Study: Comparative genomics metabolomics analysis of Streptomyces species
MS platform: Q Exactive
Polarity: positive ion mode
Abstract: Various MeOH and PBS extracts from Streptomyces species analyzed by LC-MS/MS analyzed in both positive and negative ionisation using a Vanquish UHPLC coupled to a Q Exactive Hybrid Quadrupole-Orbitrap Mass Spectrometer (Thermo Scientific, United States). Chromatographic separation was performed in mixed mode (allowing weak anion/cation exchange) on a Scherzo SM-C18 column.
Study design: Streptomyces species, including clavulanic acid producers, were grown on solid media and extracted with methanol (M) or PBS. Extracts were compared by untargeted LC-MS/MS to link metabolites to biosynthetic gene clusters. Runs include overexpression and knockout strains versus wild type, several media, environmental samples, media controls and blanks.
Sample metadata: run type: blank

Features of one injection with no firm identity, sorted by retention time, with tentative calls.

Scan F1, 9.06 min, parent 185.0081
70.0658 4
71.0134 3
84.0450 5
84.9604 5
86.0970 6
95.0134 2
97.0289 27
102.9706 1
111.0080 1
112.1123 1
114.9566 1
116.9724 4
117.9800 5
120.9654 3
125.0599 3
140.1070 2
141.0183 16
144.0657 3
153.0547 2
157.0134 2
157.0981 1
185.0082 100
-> Losses from the precursor: CO2 to 141.0183. Fragments with one fitting formula: 157.0134 C6H5O5+, 111.0080 C5H3O3+, 97.0289 C5H5O2+, 95.0134 C5H3O2+, 71.0134 C3H3O2+.

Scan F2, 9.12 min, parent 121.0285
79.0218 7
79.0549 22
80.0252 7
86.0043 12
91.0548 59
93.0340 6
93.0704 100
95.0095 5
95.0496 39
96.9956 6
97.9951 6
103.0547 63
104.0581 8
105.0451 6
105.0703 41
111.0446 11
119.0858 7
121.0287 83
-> Composition C7H5O2+; not identified further. Some main peaks are unassigned, so the spectrum may be mixed.

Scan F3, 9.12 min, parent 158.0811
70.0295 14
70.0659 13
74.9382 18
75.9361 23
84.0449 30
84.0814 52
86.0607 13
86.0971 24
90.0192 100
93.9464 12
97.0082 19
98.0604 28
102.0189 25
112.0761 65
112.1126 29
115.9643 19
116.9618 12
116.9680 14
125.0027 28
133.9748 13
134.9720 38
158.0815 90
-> C7H12NO3+; most likely C7H11NO3 as [M+H]+. No structure assigned. Class: Carboxylic acids and derivatives. Estimated probability 0.74.
Peak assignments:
- 70.0295 C3H4NO+ (loss of C4H8O2)
- 70.0659 C4H8N+ (loss of C3H4O3)
- 84.0449 C4H6NO+ (loss of C3H6O2)
- 84.0814 C5H10N+ (loss of C2H2O3)
- 86.0607 C4H8NO+ (loss of C3H4O2)
- 86.0971 C5H12N+ (loss of C2O3)
- 90.0192 C2H4NO3+ (loss of C5H8)
- 98.0604 C5H8NO+ (loss of C2H4O2)
- 102.0189 C3H4NO3+ (loss of C4H8)
- 112.0761 C6H10NO+ (loss of CH2O2)
- 158.0815 precursor

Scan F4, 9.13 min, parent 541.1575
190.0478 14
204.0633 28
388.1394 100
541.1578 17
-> Formula candidates: C28H26N2NaO8+, score 0.41.

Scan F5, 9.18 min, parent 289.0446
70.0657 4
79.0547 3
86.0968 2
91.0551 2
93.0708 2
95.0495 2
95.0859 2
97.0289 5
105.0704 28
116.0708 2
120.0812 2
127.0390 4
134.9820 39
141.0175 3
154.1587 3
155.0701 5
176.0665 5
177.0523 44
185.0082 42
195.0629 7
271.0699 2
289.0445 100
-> Formula candidates: C9H15NaO7P+, score 0.54. The first would be C9H15O7P as [M+Na]+. Under C9H15NaO7P+: main product ions: 195.0629 C8H12NaO4+, 177.0523 C8H10NaO3+, 155.0701 C8H11O3+, 134.9820 CH5NaO4P+, 127.0390 C6H7O3+, 105.0704 C8H9+, 97.0289 C5H5O2+, 95.0859 C7H11+, 95.0495 C6H7O+, 93.0708 C7H9+, 91.0551 C7H7+, 79.0547 C6H7+.

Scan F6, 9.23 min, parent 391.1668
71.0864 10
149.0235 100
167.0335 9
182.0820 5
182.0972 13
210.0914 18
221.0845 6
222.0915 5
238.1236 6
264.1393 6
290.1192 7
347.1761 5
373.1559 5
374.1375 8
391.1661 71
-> Ion formula probably C20H24FN2O5+. Estimated probability 0.59.
Peak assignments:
- 71.0864 C5H11+
- 149.0235 C8H5O3+
- 167.0335 C8H7O4+
- 210.0914 C14H12NO+ (loss of C6H12FNO4)
- 222.0915 C15H12NO+ (loss of C5H12FNO4)
- 290.1192 C16H17FNO3+ (loss of C4H7NO2)
- 347.1761 C19H24FN2O3+ (loss of CO2)
- 373.1559 C20H22FN2O4+ (loss of H2O)
- 391.1661 precursor

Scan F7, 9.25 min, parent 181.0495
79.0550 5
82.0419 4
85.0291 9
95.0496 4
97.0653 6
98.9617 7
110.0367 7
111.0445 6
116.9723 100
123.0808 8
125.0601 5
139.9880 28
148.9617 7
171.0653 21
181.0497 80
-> Composition C9H9O4+; not identified further. Some main peaks are unassigned, so the spectrum may be mixed.

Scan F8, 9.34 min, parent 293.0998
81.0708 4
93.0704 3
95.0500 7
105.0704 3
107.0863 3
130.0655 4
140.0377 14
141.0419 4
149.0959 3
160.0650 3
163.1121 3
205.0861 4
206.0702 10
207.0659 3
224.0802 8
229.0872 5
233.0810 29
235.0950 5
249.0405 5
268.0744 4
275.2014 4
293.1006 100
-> Ion formula probably C13H18NaO6+. Estimated probability 0.61.
Peak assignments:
- 81.0708 C6H9+
- 93.0704 C7H9+
- 95.0500 C6H7O+ (loss of C7H11NaO5)
- 105.0704 C8H9+ (loss of C5H9NaO6)
- 107.0863 C8H11+ (loss of C5H7NaO6)
- 149.0959 C10H13O+ (loss of C3H5NaO5)
- 163.1121 C11H15O+ (loss of C2H3NaO5)
- 205.0861 C12H13O3+ (loss of CH5NaO3)
- 207.0659 C11H11O4+ (loss of C2H7NaO2)
- 233.0810 C13H13O4+ (loss of H5NaO2)
- 235.0950 C11H16NaO4+ (loss of C2H2O2)
- 293.1006 precursor

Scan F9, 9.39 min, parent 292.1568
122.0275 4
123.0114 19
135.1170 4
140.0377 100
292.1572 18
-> Formula candidates: C13H26NO4S+, score 0.42.

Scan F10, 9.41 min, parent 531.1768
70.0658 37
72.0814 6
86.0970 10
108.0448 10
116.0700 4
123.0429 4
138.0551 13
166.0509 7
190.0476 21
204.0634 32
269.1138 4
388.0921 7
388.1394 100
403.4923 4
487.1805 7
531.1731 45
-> Fragments with one fitting formula: 138.0551 C7H8NO2+, 108.0448 C6H6NO+, 86.0970 C5H12N+, 72.0814 C4H10N+, 70.0658 C4H8N+. Possible markers: 70.0658 (proline immonium).

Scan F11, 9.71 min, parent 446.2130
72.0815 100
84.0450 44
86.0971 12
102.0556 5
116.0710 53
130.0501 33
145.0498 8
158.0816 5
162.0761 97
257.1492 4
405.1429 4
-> Formula candidates: C19H32N3O9+, score 0.58. Under C19H32N3O9+: fragments: 257.1492 C12H21N2O4+, 162.0761 C6H12NO4+, 158.0816 C7H12NO3+, 145.0498 C6H9O4+, 130.0501 C5H8NO3+, 116.0710 C5H10NO2+, 102.0556 C4H8NO2+, 86.0971 C5H12N+, 84.0450 C4H6NO+, 72.0815 C4H10N+.

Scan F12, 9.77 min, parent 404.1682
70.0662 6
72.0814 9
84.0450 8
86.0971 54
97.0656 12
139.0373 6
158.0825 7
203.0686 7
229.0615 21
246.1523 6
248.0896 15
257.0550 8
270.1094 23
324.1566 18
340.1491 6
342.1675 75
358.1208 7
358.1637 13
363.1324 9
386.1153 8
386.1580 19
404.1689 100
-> Ion formula probably C19H27NNaO7+. Estimated probability 0.51.
Peak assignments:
- 70.0662 C4H8N+
- 72.0814 C4H10N+
- 84.0450 C4H6NO+
- 86.0971 C5H12N+
- 97.0656 C6H9O+
- 139.0373 C5H8NaO3+
- 203.0686 C10H12NaO3+
- 248.0896 C11H15NNaO4+ (loss of C8H12O3)
- 270.1094 C13H18O6+•
- 324.1566 C18H23NNaO3+ (loss of CH4O4)
- 342.1675 C18H25NNaO4+ (loss of CH2O3)
- 358.1637 C18H25NNaO5+ (loss of CH2O2)
- 386.1580 C19H25NNaO6+ (loss of H2O)
- 404.1689 precursor

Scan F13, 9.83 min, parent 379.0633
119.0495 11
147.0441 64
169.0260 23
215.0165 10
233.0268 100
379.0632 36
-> [M+Na]+ of C15H16O10; best candidate, uncertain: Coumaroyl + C6H9O8, O=C(C=Cc1ccc(O)cc1)OC(C(=O)O)C(O)C(O)C(O)C(=O)O. Estimated probability 0.66.
Chance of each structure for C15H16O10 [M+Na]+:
- Coumaroyl + C6H9O8, O=C(C=Cc1ccc(O)cc1)OC(C(=O)O)C(O)C(O)C(O)C(=O)O 0.66
- other 0.34
Peak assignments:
- 119.0495 C8H7O+
- 147.0441 C9H7O2+
- 169.0260 C9H6NaO2+
- 215.0165 C6H8NaO7+ (loss of C9H8O3)
- 233.0268 C6H10NaO8+ (loss of C9H6O2)
- 379.0632 precursor

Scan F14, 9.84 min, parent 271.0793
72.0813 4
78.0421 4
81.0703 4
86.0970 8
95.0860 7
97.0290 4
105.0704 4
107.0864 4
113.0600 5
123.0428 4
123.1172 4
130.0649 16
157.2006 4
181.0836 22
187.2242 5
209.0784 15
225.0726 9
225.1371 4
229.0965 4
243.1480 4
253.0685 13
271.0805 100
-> Losses from the precursor: H2O to 253.0685. Fragments with one fitting formula: 113.0600 C6H9O2+, 105.0704 C8H9+, 97.0290 C5H5O2+, 81.0703 C6H9+.

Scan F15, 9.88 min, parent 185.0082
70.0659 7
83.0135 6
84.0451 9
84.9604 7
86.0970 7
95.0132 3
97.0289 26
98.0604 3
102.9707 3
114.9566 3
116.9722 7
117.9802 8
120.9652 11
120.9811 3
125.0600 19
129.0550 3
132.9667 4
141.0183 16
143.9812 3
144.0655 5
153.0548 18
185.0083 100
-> Losses from the precursor: CO2 to 141.0183. Fragments with one fitting formula: 97.0289 C5H5O2+, 95.0132 C5H3O2+, 83.0135 C4H3O2+.

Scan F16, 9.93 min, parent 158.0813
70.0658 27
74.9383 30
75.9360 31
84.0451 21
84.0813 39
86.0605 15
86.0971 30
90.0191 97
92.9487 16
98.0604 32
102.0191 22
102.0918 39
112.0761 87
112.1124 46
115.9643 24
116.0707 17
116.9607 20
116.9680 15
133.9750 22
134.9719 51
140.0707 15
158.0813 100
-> C7H12NO3+; most likely C7H11NO3 as [M+H]+. No structure assigned. Estimated probability 0.82.
Peak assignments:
- 70.0658 C4H8N+ (loss of C3H4O3)
- 84.0451 C4H6NO+ (loss of C3H6O2)
- 84.0813 C5H10N+ (loss of C2H2O3)
- 86.0605 C4H8NO+ (loss of C3H4O2)
- 86.0971 C5H12N+ (loss of C2O3)
- 90.0191 C2H4NO3+ (loss of C5H8)
- 98.0604 C5H8NO+ (loss of C2H4O2)
- 102.0191 C3H4NO3+ (loss of C4H8)
- 102.0918 C5H12NO+ (loss of C2O2)
- 112.0761 C6H10NO+ (loss of CH2O2)
- 116.0707 C5H10NO2+ (loss of C2H2O)
- 140.0707 C7H10NO2+ (loss of H2O)
- 158.0813 precursor

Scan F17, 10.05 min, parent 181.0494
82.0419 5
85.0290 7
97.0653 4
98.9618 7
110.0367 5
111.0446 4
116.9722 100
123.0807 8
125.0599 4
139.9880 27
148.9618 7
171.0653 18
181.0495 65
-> Composition C9H9O4+; not identified further. Some main peaks are unassigned, so the spectrum may be mixed.

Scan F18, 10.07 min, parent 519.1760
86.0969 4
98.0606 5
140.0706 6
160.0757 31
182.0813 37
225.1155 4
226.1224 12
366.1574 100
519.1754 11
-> Formula candidates: C28H27N2O8+, score 0.72. The first would be C28H26N2O8 as [M+H]+. Under C28H27N2O8+: fragment formulas: 226.1224 C15H16NO+, 182.0813 C9H12NO3+, 160.0757 C10H10NO+, 140.0706 C7H10NO2+, 98.0606 C5H8NO+, 86.0969 C5H12N+.

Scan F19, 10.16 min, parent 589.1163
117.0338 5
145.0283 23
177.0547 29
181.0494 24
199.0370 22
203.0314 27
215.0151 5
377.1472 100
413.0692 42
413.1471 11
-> C25H26NaO15+; most likely C25H26O15 as [M+Na]+. No structure assigned. Class: Organooxygen compounds. Estimated probability 0.99.
Chance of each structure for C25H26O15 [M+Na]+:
- COc1cc(C=CC(=O)OC(C(=O)O)C(O)C(O)C(OC(=O)c2cc(OC)c(O)c(OC)c2)C(=O)O)ccc1O (in silico) 0.13
- COc1cc(C=CC(=O)OC(C(O)C(=O)O)C(O)C(OC(=O)c2cc(OC)c(O)c(OC)c2)C(=O)O)ccc1O (in silico) 0.05
- other 0.82
Peak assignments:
- 117.0338 C8H5O+
- 145.0283 C9H5O2+
- 177.0547 C10H9O3+
- 181.0494 C9H9O4+
- 199.0370 C10H8NaO3+
- 203.0314 C9H8NaO4+
- 413.0692 C15H18NaO12+ (loss of C10H8O3)

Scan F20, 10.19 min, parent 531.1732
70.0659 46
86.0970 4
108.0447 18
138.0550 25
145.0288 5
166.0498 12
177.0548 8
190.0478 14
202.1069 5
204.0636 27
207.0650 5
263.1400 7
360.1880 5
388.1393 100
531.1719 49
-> Fragments with one fitting formula: 138.0550 C7H8NO2+, 108.0447 C6H6NO+.

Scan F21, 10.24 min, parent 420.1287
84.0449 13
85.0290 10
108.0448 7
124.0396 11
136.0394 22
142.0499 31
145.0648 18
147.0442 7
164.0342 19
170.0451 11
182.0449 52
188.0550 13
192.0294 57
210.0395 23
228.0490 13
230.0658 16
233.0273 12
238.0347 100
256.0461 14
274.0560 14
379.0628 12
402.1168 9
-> C20H22NO9+; most likely C20H21NO9 as [M+H]+. No structure assigned. Estimated probability 0.84.
Peak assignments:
- 84.0449 C4H6NO+
- 85.0290 C4H5O2+
- 108.0448 C6H6NO+
- 124.0396 C6H6NO2+
- 136.0394 C7H6NO2+
- 142.0499 C6H8NO3+
- 145.0648 C10H9O+
- 147.0442 C9H7O2+
- 164.0342 C8H6NO3+
- 170.0451 C7H8NO4+
- 182.0449 C8H8NO4+
- 188.0550 C7H10NO5+
- 192.0294 C9H6NO4+
- 210.0395 C9H8NO5+
- 230.0658 C9H12NO6+ (loss of C11H10O3)
- 238.0347 C10H8NO6+ (loss of C10H14O3)
- 256.0461 C10H10NO7+ (loss of C10H12O2)
- 274.0560 C10H12NO8+ (loss of C10H10O)

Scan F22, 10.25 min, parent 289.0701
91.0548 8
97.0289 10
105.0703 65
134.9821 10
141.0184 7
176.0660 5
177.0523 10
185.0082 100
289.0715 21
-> Formula candidates: C15H13O6+, score 0.77. The first would be C15H12O6 as [M+H]+. Under C15H13O6+: fragment formulas: 185.0082 C7H5O6+, 141.0184 C6H5O4+, 105.0703 C8H9+, 97.0289 C5H5O2+, 91.0548 C7H7+.
